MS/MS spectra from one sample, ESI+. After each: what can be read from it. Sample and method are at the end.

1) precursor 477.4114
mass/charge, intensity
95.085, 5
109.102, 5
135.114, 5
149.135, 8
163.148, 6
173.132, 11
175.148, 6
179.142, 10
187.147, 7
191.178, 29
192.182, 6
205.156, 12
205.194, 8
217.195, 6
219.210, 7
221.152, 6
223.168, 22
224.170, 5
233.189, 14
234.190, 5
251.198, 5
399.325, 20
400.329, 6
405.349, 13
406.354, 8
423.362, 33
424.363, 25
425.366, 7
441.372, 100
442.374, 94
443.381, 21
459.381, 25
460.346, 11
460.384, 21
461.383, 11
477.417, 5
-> Ion C30H54NO3+, likely [M+NH4]+ of C30H50O3; structure open. What was isolated is the M+1 isotope of that ion. Observed at 700 s.

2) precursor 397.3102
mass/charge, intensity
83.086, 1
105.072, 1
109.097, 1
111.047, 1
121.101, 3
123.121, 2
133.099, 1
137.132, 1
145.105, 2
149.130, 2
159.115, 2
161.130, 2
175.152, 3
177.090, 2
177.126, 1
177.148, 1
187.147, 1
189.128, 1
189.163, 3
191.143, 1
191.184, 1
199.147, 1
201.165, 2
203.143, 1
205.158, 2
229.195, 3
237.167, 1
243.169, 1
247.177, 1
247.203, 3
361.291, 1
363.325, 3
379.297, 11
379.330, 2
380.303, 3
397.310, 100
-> Best ion formula, uncertain: C27H41O2+. Observed at 700 s.
Fragment ions: 83.086 C6H11+; 137.132 C10H17+; 159.115 C12H15+; 177.090 C11H13O2+; 177.126 C12H17O+; 187.147 C14H19+; 189.128 C13H17O+; 191.143 C13H19O+; 199.147 C15H19+; 201.165 C15H21+; 203.143 C14H19O+; 205.158 C14H21O+; 229.195 C17H25+; 247.203 C17H27O+; 361.291 C27H37+; 379.297 C27H39O+; 397.310 precursor

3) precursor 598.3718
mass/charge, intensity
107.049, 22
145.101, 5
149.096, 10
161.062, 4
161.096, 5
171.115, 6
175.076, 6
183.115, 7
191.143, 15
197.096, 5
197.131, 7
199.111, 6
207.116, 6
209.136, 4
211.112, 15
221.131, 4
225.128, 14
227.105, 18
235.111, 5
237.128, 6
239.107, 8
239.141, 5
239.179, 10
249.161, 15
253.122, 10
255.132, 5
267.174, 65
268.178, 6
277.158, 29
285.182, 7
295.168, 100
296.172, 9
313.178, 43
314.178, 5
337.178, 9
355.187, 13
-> Candidate ion formulas, none certain: C35H52NO7+ 0.10. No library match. Observed at 705 s.

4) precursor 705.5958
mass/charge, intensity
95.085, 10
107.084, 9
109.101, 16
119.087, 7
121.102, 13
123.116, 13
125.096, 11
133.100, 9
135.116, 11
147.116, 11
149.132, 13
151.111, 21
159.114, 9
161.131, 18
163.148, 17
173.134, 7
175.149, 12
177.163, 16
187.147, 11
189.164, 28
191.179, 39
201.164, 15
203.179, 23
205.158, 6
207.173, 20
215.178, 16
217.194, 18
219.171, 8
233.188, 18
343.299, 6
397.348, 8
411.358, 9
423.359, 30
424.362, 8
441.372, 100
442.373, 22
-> Candidate ion formulas, none certain: C44H82O4P+ 0.08. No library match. Observed at 708 s.

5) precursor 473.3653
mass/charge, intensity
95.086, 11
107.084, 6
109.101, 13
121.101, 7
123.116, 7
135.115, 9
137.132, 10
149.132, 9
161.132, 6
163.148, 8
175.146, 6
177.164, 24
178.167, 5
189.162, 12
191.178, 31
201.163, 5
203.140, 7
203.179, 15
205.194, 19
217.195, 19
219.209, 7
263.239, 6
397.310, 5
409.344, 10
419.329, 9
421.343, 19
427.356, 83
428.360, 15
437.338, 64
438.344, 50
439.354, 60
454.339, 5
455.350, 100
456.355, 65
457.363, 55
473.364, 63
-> Ion C30H49O4+, likely [M+H]+ of C30H48O4; structure open. Observed at 710 s.
Fragment ions: 95.086 C7H11+; 107.084 C8H11+; 109.101 C8H13+; 137.132 C10H17+; 175.146 C13H19+; 177.164 C13H21+; 201.163 C15H21+; 205.194 C15H25+; 217.195 C16H25+; 219.209 C16H27+; 263.239 C18H31O+; 397.310 C27H41O2+; 409.344 C29H45O+; 419.329 C30H43O+; 427.356 C29H47O2+; 437.338 C30H45O2+; 455.350 C30H47O3+; 473.364 precursor

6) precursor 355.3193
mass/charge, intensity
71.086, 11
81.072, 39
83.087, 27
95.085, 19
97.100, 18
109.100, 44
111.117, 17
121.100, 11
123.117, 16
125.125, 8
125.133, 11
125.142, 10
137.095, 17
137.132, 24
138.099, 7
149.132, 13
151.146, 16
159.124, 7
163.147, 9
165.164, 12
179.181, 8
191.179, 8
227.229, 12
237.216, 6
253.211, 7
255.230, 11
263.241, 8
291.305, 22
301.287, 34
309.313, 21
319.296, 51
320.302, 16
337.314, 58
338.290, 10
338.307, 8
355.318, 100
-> The ion is C22H43O3+. Another ion of the same compound would help confirm this. Observed at 711 s.
Fragment ions: 71.086 C5H11+; 83.087 C6H11+; 95.085 C7H11+; 97.100 C7H13+; 109.100 C8H13+; 111.117 C8H15+; 125.133 C9H17+; 137.095 C9H13O+; 137.132 C10H17+; 151.146 C11H19+; 165.164 C12H21+; 179.181 C13H23+; 255.230 C16H31O2+; 291.305 C21H39+; 301.287 C22H37+; 309.313 C21H41O+; 319.296 C22H39O+; 355.318 precursor

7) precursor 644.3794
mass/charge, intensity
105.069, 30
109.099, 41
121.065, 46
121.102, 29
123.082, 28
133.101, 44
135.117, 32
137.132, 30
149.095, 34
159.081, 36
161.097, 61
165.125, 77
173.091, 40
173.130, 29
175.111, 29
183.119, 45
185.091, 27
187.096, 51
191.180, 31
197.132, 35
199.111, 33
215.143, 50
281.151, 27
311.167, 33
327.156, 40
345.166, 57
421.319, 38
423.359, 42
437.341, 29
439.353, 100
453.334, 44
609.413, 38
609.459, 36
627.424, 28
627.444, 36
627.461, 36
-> The ion is C36H54NO9+. Class: Prenol lipids. This scan alone may not settle the call. Observed at 712 s.
Fragment ions: 105.069 C8H9+; 121.065 C8H9O+; 133.101 C10H13+; 137.132 C10H17+; 149.095 C10H13O+; 159.081 C11H11O+; 161.097 C11H13O+; 165.125 C11H17O+; 173.130 C13H17+; 175.111 C12H15O+; 187.096 C9H15O4+; 197.132 C15H17+; 199.111 C14H15O+; 215.143 C15H19O+; 281.151 C19H21O2+; 311.167 C13H27O8+; 327.156 C20H23O4+; 423.359 C30H47O+; 439.353 C30H47O2+; 453.334 C30H45O3+

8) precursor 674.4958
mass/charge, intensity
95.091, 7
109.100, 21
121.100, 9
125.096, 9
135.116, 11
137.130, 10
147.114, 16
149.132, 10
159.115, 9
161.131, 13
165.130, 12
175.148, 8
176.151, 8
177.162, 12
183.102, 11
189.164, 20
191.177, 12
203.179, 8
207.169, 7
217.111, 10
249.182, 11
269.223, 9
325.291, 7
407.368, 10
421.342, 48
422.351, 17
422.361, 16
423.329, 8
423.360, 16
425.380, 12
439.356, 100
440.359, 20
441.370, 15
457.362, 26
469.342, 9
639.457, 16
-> Neutral losses: H2O + NH3 to 639.457. No confident formula. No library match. Observed at 712 s.

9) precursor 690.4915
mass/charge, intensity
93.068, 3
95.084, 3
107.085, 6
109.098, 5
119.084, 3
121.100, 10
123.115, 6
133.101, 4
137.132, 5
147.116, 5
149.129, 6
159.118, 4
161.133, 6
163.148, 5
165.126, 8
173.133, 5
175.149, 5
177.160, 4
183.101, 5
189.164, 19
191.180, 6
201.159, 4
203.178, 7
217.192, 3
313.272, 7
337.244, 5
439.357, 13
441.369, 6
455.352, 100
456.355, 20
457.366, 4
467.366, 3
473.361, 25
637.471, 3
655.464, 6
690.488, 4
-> Best ion formula, uncertain: C40H68NO8+. Observed at 714 s.
Fragment ions: 107.085 C8H11+; 137.132 C10H17+; 147.116 C11H15+; 159.118 C12H15+; 165.126 C11H17O+; 173.133 C13H17+; 175.149 C13H19+; 183.101 C10H15O3+; 313.272 C19H37O3+; 439.357 C30H47O2+; 441.369 C30H49O2+; 455.352 C30H47O3+; 457.366 C30H49O3+; 473.361 C30H49O4+; 690.488 precursor

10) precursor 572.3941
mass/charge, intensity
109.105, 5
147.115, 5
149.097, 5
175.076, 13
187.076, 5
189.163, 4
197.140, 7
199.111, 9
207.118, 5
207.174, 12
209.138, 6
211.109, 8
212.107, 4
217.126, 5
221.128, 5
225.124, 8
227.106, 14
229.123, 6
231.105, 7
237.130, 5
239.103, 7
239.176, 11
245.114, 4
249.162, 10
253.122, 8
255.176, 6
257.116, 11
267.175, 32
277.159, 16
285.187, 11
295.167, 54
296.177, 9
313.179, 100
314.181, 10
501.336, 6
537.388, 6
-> Best ion formula, uncertain: C34H54NO6+. Observed at 715 s.
Fragment ions: 147.115 C11H15+; 149.097 C10H13O+; 175.076 C11H11O2+; 187.076 C12H11O2+; 199.111 C14H15O+; 207.118 C16H15+; 207.174 C14H23O+; 209.138 C9H21O5+; 211.109 C15H15O+; 212.107 C14H14NO+; 227.106 C15H15O2+; 229.123 C15H17O2+; 239.103 C16H15O2+; 239.176 C18H23+; 245.114 C15H17O3+; 249.162 C19H21+; 253.122 C17H17O2+; 255.176 C18H23O+; 257.116 C16H17O3+; 267.175 C19H23O+; 277.159 C20H21O+; 285.187 C19H25O2+; 295.167 C20H23O2+; 313.179 C20H25O3+; 501.336 C34H45O3+

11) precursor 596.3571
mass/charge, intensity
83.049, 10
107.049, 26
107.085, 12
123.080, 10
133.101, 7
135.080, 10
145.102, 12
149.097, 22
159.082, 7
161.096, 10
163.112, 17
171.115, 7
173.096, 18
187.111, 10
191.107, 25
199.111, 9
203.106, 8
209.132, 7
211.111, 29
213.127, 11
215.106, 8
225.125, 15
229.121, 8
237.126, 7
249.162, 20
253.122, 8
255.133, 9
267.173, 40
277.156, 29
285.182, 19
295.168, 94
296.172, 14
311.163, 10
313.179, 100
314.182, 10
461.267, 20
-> Best ion formula, uncertain: C35H50NO7+. Observed at 716 s.
Fragment ions: 83.049 C5H7O+; 107.049 C7H7O+; 107.085 C8H11+; 123.080 C8H11O+; 133.101 C10H13+; 135.080 C9H11O+; 145.102 C11H13+; 149.097 C10H13O+; 159.082 C11H11O+; 161.096 C11H13O+; 163.112 C11H15O+; 171.115 C13H15+; 173.096 C12H13O+; 187.111 C13H15O+; 191.107 C12H15O2+; 199.111 C14H15O+; 203.106 C13H15O2+; 209.132 C16H17+; 211.111 C15H15O+; 213.127 C15H17O+; 215.106 C14H15O2+; 225.125 C16H17O+; 229.121 C15H17O2+; 237.126 C17H17O+; 249.162 C19H21+; 253.122 C17H17O2+; 267.173 C19H23O+; 277.156 C20H21O+; 285.182 C19H25O2+; 295.168 C20H23O2+; 311.163 C20H23O3+; 313.179 C20H25O3+; 461.267 C30H37O4+

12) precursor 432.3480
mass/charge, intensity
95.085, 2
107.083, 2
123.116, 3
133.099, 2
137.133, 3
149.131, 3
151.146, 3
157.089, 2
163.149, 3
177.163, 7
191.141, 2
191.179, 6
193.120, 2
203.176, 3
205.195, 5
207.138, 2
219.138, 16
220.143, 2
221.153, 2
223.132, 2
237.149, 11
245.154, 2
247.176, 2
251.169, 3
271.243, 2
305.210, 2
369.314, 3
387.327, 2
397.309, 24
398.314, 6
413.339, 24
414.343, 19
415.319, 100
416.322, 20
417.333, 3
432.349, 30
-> Ion C27H46NO3+, likely [M+NH4]+ of C27H42O3; structure open. Observed at 720 s.
Fragment ions: 177.163 C13H21+; 205.195 C15H25+; 219.138 C14H19O2+; 237.149 C14H21O3+; 397.309 C27H41O2+; 415.319 C27H43O3+; 432.349 precursor

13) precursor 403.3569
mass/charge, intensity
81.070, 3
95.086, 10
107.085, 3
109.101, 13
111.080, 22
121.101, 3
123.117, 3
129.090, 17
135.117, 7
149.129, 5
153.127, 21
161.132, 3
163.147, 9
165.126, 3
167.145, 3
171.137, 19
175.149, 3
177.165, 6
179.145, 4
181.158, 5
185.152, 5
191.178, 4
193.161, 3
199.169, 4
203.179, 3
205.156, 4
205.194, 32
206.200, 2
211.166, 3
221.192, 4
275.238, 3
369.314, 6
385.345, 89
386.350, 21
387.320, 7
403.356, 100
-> Ion C27H47O2+, likely [M+H]+ of C27H46O2; structure open. Observed at 720 s.
Fragment ions: 95.086 C7H11+; 109.101 C8H13+; 111.080 C7H11O+; 129.090 C7H13O2+; 153.127 C10H17O+; 171.137 C10H19O2+; 177.165 C13H21+; 181.158 C12H21O+; 185.152 C11H21O2+; 199.169 C12H23O2+; 205.194 C15H25+; 369.314 C26H41O+; 385.345 C27H45O+; 387.320 C26H43O2+; 403.356 precursor

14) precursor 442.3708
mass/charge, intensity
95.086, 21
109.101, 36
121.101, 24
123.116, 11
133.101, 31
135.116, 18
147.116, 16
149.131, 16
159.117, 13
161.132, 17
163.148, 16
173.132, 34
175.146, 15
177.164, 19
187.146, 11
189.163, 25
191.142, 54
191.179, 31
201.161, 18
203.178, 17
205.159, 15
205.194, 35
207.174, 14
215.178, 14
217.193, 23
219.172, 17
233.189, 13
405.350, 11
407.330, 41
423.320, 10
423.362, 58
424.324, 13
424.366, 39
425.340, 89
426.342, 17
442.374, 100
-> Best ion formula, uncertain: C30H49O2+. What was isolated is the M+1 isotope of that ion. Observed at 722 s.

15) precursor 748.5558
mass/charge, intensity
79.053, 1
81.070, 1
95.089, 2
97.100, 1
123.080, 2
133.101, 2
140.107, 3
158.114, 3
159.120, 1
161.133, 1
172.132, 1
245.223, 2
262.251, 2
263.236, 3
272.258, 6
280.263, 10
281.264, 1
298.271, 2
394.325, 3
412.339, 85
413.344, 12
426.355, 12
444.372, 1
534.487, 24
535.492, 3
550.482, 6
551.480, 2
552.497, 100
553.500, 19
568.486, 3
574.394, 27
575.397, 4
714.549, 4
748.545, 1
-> Candidate ion formulas, none certain: C40H78NO11+ 0.18. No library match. Observed at 723 s.

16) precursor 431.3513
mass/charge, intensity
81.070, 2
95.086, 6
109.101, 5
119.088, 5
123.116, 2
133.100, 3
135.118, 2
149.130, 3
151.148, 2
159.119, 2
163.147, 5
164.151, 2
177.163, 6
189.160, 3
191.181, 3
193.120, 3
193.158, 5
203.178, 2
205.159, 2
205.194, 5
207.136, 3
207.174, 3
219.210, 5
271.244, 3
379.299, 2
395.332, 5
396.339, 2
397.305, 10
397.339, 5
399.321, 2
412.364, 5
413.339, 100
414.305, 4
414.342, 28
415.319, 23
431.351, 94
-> Ion C28H47O3+, likely [M+H]+ of C28H46O3; structure open. Observed at 723 s.
Fragment ions: 95.086 C7H11+; 109.101 C8H13+; 177.163 C13H21+; 193.158 C13H21O+; 205.194 C15H25+; 219.210 C16H27+; 395.332 C28H43O+; 397.305 C27H41O2+; 413.339 C28H45O2+; 415.319 C27H43O3+; 431.351 precursor

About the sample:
Source given for the study: eudicotyledons
Mass spectrometer: Maxis II q-TOF
Preparation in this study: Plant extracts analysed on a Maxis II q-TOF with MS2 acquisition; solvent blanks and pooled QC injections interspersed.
Dataset: Various plant parts
Tags: Euphorbia, LC-MS
